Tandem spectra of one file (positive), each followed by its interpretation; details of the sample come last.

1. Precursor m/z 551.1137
Dominant: 193.0493 [C10H9O4+]. Major: 149.0234 [C8H5O3+] / 385.0876. Minor: 150.0260 / 194.0509 / 341.0624 / 533.0992 / 534.1108. Trace: 228.1192 / 386.0930 / 387.0957.
Annotation?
Tentatively O=C(O)c1ccc(C(=O)OCCOC(=O)c2ccc(C(=O)OCCOC(=O)c3ccc(C(=O)O)cc3)cc2)cc1 (C28H22O12, [M+H]+). A better scan would help confirm this. RT 5.0 min.
Ranked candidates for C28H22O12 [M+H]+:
  O=C(O)c1ccc(C(=O)OCCOC(=O)c2ccc(C(=O)OCCOC(=O)c3ccc(C(=O)O)cc3)cc2)cc1, p=63%
  other, p=37%

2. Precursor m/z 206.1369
Dominant: 206.1378 [precursor]. Minor: 170.1150 / 188.1273 [C9H18NO3+ loss of H2O]. Trace: 76.0762 [C3H10NO+] / 102.0542 [C4H8NO2+] / 103.0749 [C5H11O2+] / 124.0747 [C7H10NO+ loss of C2H10O3] / 146.9576 / 171.1168.
What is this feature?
[M+H]+ of C9H19NO4; probably Dexpanthenol, CC(C)(CO)C(O)C(=O)NCCCO or a near isomer. RT 5.0 min.
Ranked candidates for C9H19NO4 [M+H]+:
  Dexpanthenol, CC(C)(CO)C(O)C(=O)NCCCO, p=41%
  other, p=59%

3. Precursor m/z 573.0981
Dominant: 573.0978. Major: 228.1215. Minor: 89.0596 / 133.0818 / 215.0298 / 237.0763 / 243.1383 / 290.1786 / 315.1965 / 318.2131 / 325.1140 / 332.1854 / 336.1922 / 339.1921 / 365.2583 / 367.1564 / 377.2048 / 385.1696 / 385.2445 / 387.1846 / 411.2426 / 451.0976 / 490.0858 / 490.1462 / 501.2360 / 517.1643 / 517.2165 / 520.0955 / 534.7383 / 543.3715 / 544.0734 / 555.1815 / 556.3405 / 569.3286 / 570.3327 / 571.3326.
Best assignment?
Ion formula probably C28H22NaO12+. This ion alone may not settle the call. Much of the strong signal is not assigned to this ion. RT 5.1 min.

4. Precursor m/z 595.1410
Dominant: 193.0489 [C10H9O4+] / 237.0740 [C12H13O5+] / 385.0908 [C20H17O8+] / 577.1320 [C30H25O12+ loss of H2O]. Major: 429.1163. Minor: 133.0837 / 149.0230 [C8H5O3+] / 194.0522 / 211.0666 / 238.0743 / 341.0636 [C18H13O7+] / 386.1018 / 430.1174 / 578.1385 / 579.1342 / 592.4063. Trace: 175.0986 / 533.1179 / 551.2884.
Identity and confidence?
Tentatively O=C(O)c1ccc(C(=O)OCCOC(=O)c2ccc(C(=O)OCCOC(=O)c3ccc(C(=O)OCCO)cc3)cc2)cc1 (C30H26O13, [M+H]+). RT 5.1 min.
Ranked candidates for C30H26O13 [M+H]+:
  O=C(O)c1ccc(C(=O)OCCOC(=O)c2ccc(C(=O)OCCOC(=O)c3ccc(C(=O)OCCO)cc3)cc2)cc1, p=59%
  other, p=41%

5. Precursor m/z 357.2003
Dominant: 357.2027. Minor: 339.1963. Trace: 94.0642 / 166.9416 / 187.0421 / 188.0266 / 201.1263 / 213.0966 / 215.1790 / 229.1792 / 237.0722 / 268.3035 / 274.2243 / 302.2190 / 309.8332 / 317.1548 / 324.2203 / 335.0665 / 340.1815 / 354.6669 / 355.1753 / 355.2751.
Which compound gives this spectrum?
Ion formula probably C20H30NaO4+. A better scan would help confirm this. RT 5.1 min.

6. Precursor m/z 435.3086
Dominant: 417.2997 [C26H41O4+ loss of H2O]. Major: 101.0603 [C5H9O2+] / 353.2881 / 381.2773 [C26H37O2+ loss of 3 H2O] / 418.3057 / 435.3116 [precursor]. Minor: 109.1058 / 120.0546 / 121.1011 [C9H13+] / 133.1122 / 171.1124 / 175.1489 [C13H19+] / 179.1386 / 189.1737 / 203.1398 / 205.1550 / 209.1304 [C16H17+] / 221.1524 [C14H21O2+] / 228.1142 / 232.1384 / 242.0517 / 243.1756 [C17H23O+] / 245.1822 / 270.1852 / 297.2257 / 335.2764 / 343.2652 [C23H35O2+ loss of C3H8O3] / 346.1461 / 354.2907 / 369.2355 / 382.1470 / 382.2893 / 396.1335 / 399.2918 [C26H39O3+ loss of 2 H2O] / 401.2935 / 418.7189.
Annotation?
Ion formula probably C26H43O5+. RT 5.1 min.

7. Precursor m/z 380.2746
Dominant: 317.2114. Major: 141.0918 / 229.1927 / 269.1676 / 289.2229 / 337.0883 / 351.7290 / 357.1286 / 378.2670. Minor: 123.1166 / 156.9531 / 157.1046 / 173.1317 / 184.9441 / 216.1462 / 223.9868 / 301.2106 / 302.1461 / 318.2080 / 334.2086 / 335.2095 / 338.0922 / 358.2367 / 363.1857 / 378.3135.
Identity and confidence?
Ion formula probably C22H38NO4+. A better scan would help confirm this. RT 5.1 min.

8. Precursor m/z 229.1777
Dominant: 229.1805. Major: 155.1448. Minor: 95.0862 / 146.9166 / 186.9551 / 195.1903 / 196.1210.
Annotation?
Ion formula probably C13H25O3+. A better scan would help confirm this. RT 5.1 min.

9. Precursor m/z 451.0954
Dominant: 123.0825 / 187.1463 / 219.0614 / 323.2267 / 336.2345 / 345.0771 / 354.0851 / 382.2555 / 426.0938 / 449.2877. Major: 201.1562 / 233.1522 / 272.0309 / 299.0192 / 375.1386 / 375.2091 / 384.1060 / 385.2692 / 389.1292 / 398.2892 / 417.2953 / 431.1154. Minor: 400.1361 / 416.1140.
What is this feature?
Ion formula probably C22H20NaO9+. This ion alone may not settle the call. RT 5.1 min.

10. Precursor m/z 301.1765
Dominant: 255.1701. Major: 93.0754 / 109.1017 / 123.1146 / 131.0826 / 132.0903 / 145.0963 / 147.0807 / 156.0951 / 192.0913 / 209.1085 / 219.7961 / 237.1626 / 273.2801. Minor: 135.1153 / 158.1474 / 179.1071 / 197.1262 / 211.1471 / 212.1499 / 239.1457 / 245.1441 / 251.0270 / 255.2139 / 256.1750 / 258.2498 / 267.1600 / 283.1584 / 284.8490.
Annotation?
Ion formula probably C19H25O3+. A better scan would help confirm this. RT 5.1 min.

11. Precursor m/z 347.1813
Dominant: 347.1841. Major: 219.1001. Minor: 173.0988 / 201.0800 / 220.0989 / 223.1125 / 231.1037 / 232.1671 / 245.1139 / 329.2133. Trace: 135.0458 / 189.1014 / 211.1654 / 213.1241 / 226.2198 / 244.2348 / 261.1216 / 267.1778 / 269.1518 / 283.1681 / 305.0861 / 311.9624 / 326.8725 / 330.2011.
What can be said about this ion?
Composition C20H27O5+; not identified further. A better scan would help confirm this. RT 5.2 min.

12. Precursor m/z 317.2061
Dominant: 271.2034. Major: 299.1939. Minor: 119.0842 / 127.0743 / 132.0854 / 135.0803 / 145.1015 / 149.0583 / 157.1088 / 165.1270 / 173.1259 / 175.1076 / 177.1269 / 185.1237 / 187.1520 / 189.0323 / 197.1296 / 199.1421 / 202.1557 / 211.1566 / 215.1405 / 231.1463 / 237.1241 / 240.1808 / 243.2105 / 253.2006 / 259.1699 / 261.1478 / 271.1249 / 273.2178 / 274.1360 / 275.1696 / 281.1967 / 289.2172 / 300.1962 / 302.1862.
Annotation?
Neutral losses: H2O to 299.1939. Formula candidates: C15H29N2O5+, score 0.62. If right, neutral C15H28N2O5, [M+H]+. Assuming C15H29N2O5+: fragment formulas: 299.1939 C15H27N2O4+, 273.2178 C14H29N2O3+, 271.2034 C14H27N2O3+, 237.1241 C12H17N2O3+, 215.1405 C10H19N2O3+, 199.1421 C10H19N2O2+, 197.1296 C10H17N2O2+, 177.1269 C12H17O+, 175.1076 C7H15N2O3+, 165.1270 C11H17O+, 149.0583 C9H9O2+, 145.1015 C11H13+, 135.0803 C9H11O+, 127.0743 C7H11O2+, 119.0842 C9H11+. RT 5.2 min.

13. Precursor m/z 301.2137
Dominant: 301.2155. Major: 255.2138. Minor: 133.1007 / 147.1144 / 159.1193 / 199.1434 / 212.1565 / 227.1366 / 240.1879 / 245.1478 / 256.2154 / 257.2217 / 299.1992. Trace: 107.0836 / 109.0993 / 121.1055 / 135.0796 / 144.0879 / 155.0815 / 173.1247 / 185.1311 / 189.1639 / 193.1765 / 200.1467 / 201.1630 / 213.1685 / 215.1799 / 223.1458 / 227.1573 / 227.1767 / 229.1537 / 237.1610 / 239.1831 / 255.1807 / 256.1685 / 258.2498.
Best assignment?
Ion formula probably C20H29O2+. RT 5.2 min.

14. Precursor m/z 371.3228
Dominant: 268.2629 [C17H34NO+]. Minor: 163.1491 [C12H19+] / 269.2679 / 270.2626 / 307.2311 / 335.2259 / 371.3202. Trace: 227.1918 / 309.2606.
Best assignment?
Ion formula probably C21H43N2O3+. A better scan would help confirm this. RT 5.3 min.

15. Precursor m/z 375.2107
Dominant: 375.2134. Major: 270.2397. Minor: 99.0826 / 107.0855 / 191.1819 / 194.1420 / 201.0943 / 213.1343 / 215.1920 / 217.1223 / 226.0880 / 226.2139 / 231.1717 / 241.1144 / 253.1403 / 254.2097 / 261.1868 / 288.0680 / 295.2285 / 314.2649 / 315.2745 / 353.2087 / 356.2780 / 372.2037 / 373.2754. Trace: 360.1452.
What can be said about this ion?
Ion formula probably C20H32NaO5+. This ion alone may not settle the call. RT 5.3 min.

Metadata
Organism: Homo sapiens
Instrument: maXis
Preparation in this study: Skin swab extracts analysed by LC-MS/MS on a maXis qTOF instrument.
Material: skin swab extract
Data set: skin swabs
